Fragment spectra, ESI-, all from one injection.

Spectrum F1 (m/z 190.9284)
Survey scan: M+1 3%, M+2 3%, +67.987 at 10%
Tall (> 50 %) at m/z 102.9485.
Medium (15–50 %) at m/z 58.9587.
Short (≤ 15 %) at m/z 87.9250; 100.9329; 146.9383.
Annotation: Likely inorganic or metal-containing ion. It comes off at 7 s. Collision energy 35.

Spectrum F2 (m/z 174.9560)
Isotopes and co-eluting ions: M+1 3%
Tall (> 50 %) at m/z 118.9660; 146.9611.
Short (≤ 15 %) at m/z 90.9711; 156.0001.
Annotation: Probably not a sample metabolite as such: calcium adduct ion, CaC3H3O6-. It comes off at 8 s. Collision energy 35.

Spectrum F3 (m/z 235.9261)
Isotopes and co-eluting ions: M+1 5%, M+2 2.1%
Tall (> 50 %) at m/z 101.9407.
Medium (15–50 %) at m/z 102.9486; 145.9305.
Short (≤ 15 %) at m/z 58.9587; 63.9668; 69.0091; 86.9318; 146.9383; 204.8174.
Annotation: Likely inorganic or metal-containing ion. It comes off at 7 s. Collision energy 35.

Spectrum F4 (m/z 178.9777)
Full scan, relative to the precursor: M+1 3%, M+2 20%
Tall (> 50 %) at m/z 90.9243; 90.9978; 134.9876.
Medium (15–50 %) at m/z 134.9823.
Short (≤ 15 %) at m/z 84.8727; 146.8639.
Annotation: Likely inorganic or metal-containing ion. It comes off at 8 s. Collision energy 35.

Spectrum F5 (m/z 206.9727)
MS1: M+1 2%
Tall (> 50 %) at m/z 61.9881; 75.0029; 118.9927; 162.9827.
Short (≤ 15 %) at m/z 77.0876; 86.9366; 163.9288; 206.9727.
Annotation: Likely inorganic or metal-containing ion. A better scan would help confirm this. It comes off at 8 s. Collision energy 35.

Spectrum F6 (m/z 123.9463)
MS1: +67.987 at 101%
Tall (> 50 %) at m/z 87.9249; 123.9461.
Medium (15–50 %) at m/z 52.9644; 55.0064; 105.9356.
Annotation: Likely inorganic or metal-containing ion. It comes off at 6 s. Collision energy 35.

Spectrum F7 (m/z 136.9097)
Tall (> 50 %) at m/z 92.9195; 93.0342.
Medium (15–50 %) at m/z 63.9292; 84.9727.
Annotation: Likely inorganic or metal-containing ion. It comes off at 6 s. Collision energy 35.

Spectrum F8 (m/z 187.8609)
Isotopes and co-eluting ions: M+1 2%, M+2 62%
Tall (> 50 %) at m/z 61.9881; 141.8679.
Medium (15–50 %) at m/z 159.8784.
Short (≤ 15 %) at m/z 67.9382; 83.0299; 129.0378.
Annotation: Likely inorganic or metal-containing ion. A better scan would help confirm this. It comes off at 8 s. Collision energy 35.

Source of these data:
Sample origin: Vibrio cholerae
Acquired on: Thermo Fusion Orbitrap
Method: rp neg
Genotype: wild type
Material: bacterial cells
Strain: N16961 background
This injection: sample source: Bacterial origin
Dataset: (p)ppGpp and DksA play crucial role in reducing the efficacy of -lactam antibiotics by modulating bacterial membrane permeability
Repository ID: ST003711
